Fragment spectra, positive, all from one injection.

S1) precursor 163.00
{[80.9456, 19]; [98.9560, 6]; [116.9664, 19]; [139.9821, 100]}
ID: Likely inorganic or metal-containing ion. Eluted at 193 s.

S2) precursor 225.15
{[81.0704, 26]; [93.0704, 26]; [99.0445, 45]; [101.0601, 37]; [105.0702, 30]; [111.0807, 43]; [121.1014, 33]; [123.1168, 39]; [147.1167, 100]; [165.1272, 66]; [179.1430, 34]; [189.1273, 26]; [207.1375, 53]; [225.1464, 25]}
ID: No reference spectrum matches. No formula scored well. Fragments with one fitting formula: 147.1167 C11H15+, 123.1168 C9H15+, 121.1014 C9H13+, 111.0807 C7H11O+, 105.0702 C8H9+, 101.0601 C5H9O2+, 99.0445 C5H7O2+, 93.0704 C7H9+, 81.0704 C6H9+. Eluted at 194 s.

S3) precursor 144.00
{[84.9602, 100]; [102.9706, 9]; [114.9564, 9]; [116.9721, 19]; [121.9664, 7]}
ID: Likely inorganic or metal-containing ion. Eluted at 194 s.

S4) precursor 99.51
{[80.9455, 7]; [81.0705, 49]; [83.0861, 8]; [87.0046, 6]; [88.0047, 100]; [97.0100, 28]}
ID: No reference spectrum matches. No formula scored well. Eluted at 195 s.

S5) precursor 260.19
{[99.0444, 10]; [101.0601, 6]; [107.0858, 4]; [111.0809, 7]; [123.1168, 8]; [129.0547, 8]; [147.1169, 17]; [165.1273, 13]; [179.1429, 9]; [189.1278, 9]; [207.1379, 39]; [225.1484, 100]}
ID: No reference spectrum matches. No formula scored well. Fragments with one fitting formula: 123.1168 C9H15+. Eluted at 195 s.

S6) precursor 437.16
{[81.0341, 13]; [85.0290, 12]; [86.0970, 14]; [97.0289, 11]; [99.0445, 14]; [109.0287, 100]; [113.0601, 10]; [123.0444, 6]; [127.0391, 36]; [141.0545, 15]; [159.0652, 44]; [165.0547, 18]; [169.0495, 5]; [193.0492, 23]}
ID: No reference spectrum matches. No formula scored well. Fragments with one fitting formula: 127.0391 C6H7O3+, 123.0444 C7H7O2+, 113.0601 C6H9O2+, 109.0287 C6H5O2+, 99.0445 C5H7O2+, 97.0289 C5H5O2+, 86.0970 C5H12N+, 85.0290 C4H5O2+, 81.0341 C5H5O+. Eluted at 195 s.

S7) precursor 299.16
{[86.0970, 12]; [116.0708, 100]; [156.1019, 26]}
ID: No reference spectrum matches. No formula scored well. Fragments with one fitting formula: 116.0708 C5H10NO2+, 86.0970 C5H12N+. Eluted at 195 s.

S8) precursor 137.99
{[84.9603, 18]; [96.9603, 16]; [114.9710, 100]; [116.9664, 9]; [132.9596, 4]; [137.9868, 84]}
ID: Likely inorganic or metal-containing ion. Eluted at 197 s.

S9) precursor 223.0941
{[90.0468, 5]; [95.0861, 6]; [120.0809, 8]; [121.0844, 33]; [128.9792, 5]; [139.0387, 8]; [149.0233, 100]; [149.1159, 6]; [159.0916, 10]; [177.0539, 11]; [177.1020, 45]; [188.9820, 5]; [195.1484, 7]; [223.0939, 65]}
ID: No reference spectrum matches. No formula scored well. Fragments with one fitting formula: 159.0916 C10H11N2+, 120.0809 C8H10N+, 95.0861 C7H11+. Eluted at 198 s.

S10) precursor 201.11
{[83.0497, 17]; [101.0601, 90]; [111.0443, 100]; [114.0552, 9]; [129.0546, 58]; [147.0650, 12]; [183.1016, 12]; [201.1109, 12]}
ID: Possibly a dimer of the ion at 101.0601. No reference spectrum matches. No formula scored well. Eluted at 198 s.

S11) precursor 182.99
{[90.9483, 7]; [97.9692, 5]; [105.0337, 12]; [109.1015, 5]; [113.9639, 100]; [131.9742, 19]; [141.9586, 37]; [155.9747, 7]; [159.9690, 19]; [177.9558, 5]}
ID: Likely inorganic or metal-containing ion. Eluted at 198 s.

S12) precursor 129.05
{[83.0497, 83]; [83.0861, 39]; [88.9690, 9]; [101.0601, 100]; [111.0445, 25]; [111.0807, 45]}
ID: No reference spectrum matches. No formula scored well. Eluted at 198 s.

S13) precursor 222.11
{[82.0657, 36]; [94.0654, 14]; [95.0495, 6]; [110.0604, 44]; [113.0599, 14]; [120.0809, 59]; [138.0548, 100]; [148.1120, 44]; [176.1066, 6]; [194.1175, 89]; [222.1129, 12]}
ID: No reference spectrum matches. No formula scored well. Fragments with one fitting formula: 113.0599 C6H9O2+, 110.0604 C6H8NO+, 95.0495 C6H7O+, 94.0654 C6H8N+, 82.0657 C5H8N+. Eluted at 201 s.

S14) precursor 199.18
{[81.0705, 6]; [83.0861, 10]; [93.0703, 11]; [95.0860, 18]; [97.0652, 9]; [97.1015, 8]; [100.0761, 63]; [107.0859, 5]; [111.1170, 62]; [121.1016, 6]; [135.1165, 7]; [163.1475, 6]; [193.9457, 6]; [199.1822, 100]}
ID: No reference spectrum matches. No formula scored well. Fragments with one fitting formula: 111.1170 C8H15+, 100.0761 C5H10NO+, 97.1015 C7H13+, 97.0652 C6H9O+, 95.0860 C7H11+, 83.0861 C6H11+, 81.0705 C6H9+. Eluted at 201 s.

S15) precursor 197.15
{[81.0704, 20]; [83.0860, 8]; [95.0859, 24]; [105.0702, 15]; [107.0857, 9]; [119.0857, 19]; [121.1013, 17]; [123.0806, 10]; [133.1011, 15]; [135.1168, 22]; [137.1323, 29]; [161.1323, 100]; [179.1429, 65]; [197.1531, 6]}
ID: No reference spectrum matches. No formula scored well. Eluted at 202 s.

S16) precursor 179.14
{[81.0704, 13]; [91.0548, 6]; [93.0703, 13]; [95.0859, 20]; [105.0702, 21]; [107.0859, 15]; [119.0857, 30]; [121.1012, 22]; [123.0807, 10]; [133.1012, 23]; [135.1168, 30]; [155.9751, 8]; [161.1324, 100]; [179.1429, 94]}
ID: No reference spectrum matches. No formula scored well. Fragments with one fitting formula: 135.1168 C10H15+, 133.1012 C10H13+, 121.1012 C9H13+, 119.0857 C9H11+. Eluted at 202 s.

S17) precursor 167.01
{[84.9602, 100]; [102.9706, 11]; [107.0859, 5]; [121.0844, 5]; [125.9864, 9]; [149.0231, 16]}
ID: Likely inorganic or metal-containing ion. Eluted at 205 s.

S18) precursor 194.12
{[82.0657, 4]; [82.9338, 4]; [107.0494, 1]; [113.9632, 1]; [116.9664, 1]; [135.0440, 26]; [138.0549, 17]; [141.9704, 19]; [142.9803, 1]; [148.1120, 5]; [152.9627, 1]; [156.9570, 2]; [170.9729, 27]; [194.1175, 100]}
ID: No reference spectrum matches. No formula scored well. Fragments with one fitting formula: 82.0657 C5H8N+. Eluted at 206 s.

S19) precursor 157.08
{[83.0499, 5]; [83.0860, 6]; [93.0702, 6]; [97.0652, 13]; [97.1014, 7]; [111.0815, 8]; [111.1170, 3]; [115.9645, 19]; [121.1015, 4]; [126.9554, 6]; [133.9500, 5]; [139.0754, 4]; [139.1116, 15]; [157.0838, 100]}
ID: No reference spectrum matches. No formula scored well. Fragments with one fitting formula: 121.1015 C9H13+, 97.1014 C7H13+, 93.0702 C7H9+, 83.0860 C6H11+. Eluted at 207 s.

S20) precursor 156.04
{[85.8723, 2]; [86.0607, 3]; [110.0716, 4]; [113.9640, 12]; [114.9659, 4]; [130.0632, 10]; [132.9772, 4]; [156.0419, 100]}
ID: Likely inorganic or metal-containing ion. Eluted at 209 s.

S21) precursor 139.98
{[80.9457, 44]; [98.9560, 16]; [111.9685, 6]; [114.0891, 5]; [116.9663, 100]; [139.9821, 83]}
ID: Likely inorganic or metal-containing ion. Eluted at 209 s.

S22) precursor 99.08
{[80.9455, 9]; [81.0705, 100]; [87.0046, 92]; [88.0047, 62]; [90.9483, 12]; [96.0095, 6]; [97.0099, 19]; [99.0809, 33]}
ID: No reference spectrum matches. No formula scored well. Fragments with one fitting formula: 81.0705 C6H9+. Eluted at 211 s.

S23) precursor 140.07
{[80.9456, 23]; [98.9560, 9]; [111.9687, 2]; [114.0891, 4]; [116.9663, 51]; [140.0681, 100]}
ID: Likely inorganic or metal-containing ion. Eluted at 211 s.

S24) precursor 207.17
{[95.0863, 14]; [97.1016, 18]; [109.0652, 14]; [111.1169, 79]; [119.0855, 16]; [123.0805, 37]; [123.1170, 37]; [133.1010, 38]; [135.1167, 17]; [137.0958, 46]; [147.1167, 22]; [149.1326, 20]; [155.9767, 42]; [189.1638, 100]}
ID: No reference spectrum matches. No formula scored well. Eluted at 216 s.

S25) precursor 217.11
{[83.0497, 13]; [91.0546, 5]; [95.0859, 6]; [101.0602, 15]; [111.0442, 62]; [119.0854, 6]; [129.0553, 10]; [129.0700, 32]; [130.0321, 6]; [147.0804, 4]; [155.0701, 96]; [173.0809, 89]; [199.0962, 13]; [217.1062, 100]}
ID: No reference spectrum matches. No formula scored well. Fragments with one fitting formula: 95.0859 C7H11+, 83.0497 C5H7O+. Eluted at 217 s.

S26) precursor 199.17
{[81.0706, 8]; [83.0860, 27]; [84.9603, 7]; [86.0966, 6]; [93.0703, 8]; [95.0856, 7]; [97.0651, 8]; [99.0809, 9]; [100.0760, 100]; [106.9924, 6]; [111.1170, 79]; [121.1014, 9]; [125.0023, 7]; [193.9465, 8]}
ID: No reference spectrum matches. No formula scored well. Fragments with one fitting formula: 111.1170 C8H15+, 99.0809 C6H11O+, 97.0651 C6H9O+, 95.0856 C7H11+, 83.0860 C6H11+, 81.0706 C6H9+. Eluted at 219 s.

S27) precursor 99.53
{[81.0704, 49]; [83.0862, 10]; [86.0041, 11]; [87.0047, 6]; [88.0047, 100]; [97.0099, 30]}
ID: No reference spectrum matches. No formula scored well. Eluted at 222 s.

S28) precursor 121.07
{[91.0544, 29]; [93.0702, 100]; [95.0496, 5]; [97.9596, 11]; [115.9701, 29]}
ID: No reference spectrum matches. No formula scored well. Eluted at 223 s.

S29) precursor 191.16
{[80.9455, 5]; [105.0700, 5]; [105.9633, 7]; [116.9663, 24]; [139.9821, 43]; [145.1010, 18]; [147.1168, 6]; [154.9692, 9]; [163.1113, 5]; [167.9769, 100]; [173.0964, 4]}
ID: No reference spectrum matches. No formula scored well. Eluted at 225 s.

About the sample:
Organism: Streptomyces albus
Mass spectrometer: Q Exactive
Preparation in this study: Grown on ISP2 agar for 6 days; extracted with butanol or methanol; analysed on a Q Exactive.
Extract: methanol
Strain: ATCC 21838
Time: 6 days
Medium: ISP2 agar
Dataset: Streptomyces albus ATCC 21838
MassIVE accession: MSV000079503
